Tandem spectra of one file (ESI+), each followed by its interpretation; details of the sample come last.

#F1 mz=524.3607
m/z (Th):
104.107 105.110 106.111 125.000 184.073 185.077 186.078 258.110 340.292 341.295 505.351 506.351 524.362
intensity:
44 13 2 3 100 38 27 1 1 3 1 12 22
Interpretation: Composition C26H53NO7P+; not identified further. Class: Glycerophospholipids. The selected precursor is its M+2 isotope peak. Retention 7.8 min.

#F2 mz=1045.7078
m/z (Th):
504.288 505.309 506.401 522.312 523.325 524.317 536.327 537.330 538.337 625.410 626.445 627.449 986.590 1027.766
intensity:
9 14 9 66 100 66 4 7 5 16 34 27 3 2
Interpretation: Best ion formula, uncertain: C52H105N2O14P2+. The selected precursor is its M+2 isotope peak. Retention 7.9 min.

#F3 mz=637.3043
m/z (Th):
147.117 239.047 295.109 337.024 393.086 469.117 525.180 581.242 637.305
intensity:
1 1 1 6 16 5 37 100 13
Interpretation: Best ion formula, uncertain: C33H51O8P2+. Another ion of the same compound would help confirm this. Retention 8.0 min.
Annotated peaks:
  337.024 C11H15O8P2+
  393.086 C15H23O8P2+
  469.117 C21H27O8P2+ (loss of C12H24)
  525.180 C25H35O8P2+ (loss of C8H16)
  581.242 C29H43O8P2+ (loss of C4H8)
  637.305 C33H51O8P2+ (precursor)

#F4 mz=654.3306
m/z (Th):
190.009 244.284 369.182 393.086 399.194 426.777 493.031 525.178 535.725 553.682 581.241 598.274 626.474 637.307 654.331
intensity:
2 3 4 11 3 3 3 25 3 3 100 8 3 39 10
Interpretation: Best ion formula, uncertain: C33H54NO8P2+. Retention 8.0 min.
Annotated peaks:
  369.182 C19H30O5P+
  393.086 C15H23O8P2+
  525.178 C25H35O8P2+ (loss of C8H19N)
  581.241 C29H43O8P2+ (loss of C4H11N)
  637.307 C33H51O8P2+ (loss of NH3)
  654.331 C33H54NO8P2+ (precursor)
Chance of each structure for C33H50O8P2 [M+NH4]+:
  CC(C)(C)c1ccc(OP2(=O)OCC3(CO2)COP(=O)(Oc2ccc(C(C)(C)C)cc2C(C)(C)C)OC3)c(C(C)(C)C)c1 (0.33)
  other (0.67)

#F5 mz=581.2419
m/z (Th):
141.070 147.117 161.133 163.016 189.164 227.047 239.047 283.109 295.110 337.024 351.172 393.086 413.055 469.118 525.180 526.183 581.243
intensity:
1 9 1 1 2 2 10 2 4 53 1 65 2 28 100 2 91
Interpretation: Neutral losses: C4H8 to 525.180. Small ions: 147.117 C11H15+. Candidate ion formulas, none certain: C29H43O8P2+ 0.19. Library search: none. Retention 8.0 min.

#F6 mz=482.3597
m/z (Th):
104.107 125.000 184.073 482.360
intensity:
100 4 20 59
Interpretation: Likely the lipid LPC O-16:0 (C24H52NO6P, [M+H]+). Retention 8.3 min.
Annotated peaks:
  104.107 C5H14NO+
  125.000 C2H6O4P+
  184.073 C5H15NO4P+
  482.360 C24H53NO6P+ (precursor)

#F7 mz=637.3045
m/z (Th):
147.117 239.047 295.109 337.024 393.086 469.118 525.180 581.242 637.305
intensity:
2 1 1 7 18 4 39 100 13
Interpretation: Neutral losses: C4H8 to 581.242. Candidate ion formulas, none certain: C29H49O15+ 0.71. If right, neutral C29H48O15, [M+H]+. If C29H49O15+: fragments: 581.242 C25H41O15+, 525.180 C21H33O15+, 469.118 C17H25O15+, 393.086 C11H21O15+, 337.024 C7H13O15+. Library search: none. Retention 8.3 min.

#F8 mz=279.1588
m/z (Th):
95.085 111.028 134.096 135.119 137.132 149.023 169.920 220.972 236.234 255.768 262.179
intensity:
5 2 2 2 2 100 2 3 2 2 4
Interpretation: Ion C16H23O4+, likely [M+H]+ of C16H22O4; structure open. Retention 8.5 min.
Annotated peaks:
  95.085 C7H11+ (loss of C9H12O4)
  149.023 C8H5O3+ (loss of C8H18O)
Chance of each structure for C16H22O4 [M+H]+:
  Dibutyl phthalate, CCCCOC(=O)c1ccccc1C(=O)OCCCC (0.30)
  Diisobutyl phthalate, CC(C)COC(=O)c1ccccc1C(=O)OCC(C)C (0.11)
  MEHP, CCCCC(CC)COC(=O)c1ccccc1C(=O)O (0.08)
  Octyl hydrogen phthalate, CCCCCCCCOC(=O)c1ccccc1C(=O)O (0.05)
  other (0.46)

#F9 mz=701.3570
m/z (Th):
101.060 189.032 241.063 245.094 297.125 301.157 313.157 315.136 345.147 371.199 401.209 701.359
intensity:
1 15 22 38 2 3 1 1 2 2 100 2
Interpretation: Best ion formula, uncertain: C35H59O10P2+. Retention 8.6 min.
Annotated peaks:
  189.032 C7H10O4P+
  241.063 C11H14O4P+
  245.094 C11H18O4P+
  401.209 C20H34O6P+
  701.359 C35H59O10P2+ (precursor)

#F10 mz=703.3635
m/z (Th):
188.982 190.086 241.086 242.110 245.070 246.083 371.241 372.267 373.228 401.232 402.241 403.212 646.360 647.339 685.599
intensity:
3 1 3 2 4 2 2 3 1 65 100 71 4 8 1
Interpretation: Best ion formula, uncertain: C35H59O10P2+. The selected precursor is its M+2 isotope peak. Retention 8.7 min.

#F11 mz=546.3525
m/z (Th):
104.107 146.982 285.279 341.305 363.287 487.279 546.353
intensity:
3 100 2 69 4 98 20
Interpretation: Likely the lipid LPC 18:0 (C26H54NO7P, [M+Na]+). Retention 8.8 min.
Annotated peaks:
  146.982 C2H5NaO4P+
  341.305 C21H41O3+
  487.279 C23H45NaO7P+ (loss of C3H9N)
  546.353 C26H54NNaO7P+ (precursor)

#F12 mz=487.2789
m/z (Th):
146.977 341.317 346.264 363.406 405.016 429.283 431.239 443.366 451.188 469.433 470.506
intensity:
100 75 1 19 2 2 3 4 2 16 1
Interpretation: Best ion formula, uncertain: C23H45NaO7P+. This scan alone may not settle the call. Much of the strong signal is not assigned to this ion. Retention 8.9 min.

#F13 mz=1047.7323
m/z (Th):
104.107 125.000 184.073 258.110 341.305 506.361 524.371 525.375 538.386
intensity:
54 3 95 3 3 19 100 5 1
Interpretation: Composition C52H109N2O14P2+; not identified further. Retention 9.2 min.
Annotated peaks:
  104.107 C5H14NO+
  184.073 C5H15NO4P+

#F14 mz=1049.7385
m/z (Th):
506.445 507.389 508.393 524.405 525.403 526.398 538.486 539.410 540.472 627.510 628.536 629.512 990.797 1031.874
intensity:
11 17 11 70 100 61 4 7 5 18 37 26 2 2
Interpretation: Composition C52H109N2O14P2+; not identified further. The selected precursor is its M+2 isotope peak. Retention 9.2 min.

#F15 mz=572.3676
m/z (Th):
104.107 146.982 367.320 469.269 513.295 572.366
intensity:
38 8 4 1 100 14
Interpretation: Ion C28H56NNaO7P+, likely [M+Na]+ of C28H56NO7P; structure open. Class: Glycerophospholipids. Retention 9.4 min.
Annotated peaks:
  104.107 C5H14NO+
  146.982 C2H5NaO4P+
  367.320 C23H43O3+
  513.295 C25H47NaO7P+ (loss of C3H9N)
  572.366 C28H56NNaO7P+ (precursor)

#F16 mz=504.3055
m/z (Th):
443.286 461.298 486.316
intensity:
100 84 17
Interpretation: Composition C23H48NNaO7P+; not identified further. This scan alone may not settle the call. Retention 9.5 min.

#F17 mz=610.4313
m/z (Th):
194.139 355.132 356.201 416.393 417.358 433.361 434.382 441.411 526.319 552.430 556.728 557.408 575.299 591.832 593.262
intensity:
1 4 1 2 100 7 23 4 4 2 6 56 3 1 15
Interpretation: Best ion formula, uncertain: C34H60NO8+. Class: Prenol lipids. This scan alone may not settle the call. Retention 9.6 min.
Annotated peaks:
  417.358 C24H49O5+ (loss of C10H11NO3)
  557.408 C34H55NO5+•

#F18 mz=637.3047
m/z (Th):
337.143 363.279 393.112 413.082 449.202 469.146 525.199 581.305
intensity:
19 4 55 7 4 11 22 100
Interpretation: Best ion formula, uncertain: C33H51O8P2+. This scan alone may not settle the call. Retention 9.7 min.

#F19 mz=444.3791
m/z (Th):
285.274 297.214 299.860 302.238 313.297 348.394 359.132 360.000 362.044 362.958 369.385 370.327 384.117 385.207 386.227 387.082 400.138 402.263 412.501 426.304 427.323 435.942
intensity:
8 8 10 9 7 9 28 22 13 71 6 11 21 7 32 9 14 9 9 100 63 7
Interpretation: Likely siloxane background ion. This scan alone may not settle the call. Retention 9.8 min.

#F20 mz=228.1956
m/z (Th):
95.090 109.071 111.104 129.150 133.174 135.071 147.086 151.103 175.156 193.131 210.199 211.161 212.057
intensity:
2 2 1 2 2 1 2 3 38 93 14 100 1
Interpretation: Best ion formula, uncertain: C13H26NO2+. This scan alone may not settle the call. Much of the strong signal is not assigned to this ion. Retention 9.9 min.

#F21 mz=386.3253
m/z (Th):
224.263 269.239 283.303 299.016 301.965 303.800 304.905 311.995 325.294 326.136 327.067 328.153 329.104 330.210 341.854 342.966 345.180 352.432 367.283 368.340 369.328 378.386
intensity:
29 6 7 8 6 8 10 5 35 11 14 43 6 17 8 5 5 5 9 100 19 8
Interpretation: Best ion formula, uncertain: C22H44NO4+. Much of the strong signal is not assigned to this ion. Retention 10.0 min.

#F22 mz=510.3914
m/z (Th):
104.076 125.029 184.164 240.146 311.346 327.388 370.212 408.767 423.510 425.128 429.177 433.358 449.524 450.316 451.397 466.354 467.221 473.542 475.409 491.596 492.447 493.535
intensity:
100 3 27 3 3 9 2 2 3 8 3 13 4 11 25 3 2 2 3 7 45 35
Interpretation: Best ion formula, uncertain: C26H57NO6P+. This scan alone may not settle the call. Retention 10.1 min.

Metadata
Species: Homo sapiens
Acquired on: LTQ Velos ETD
Study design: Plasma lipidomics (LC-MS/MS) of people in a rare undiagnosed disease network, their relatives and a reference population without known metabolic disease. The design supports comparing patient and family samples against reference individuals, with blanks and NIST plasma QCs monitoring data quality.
Method: LC-MS/MS lipidomics positive mode
Clinical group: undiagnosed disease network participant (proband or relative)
Material: blood plasma
Study: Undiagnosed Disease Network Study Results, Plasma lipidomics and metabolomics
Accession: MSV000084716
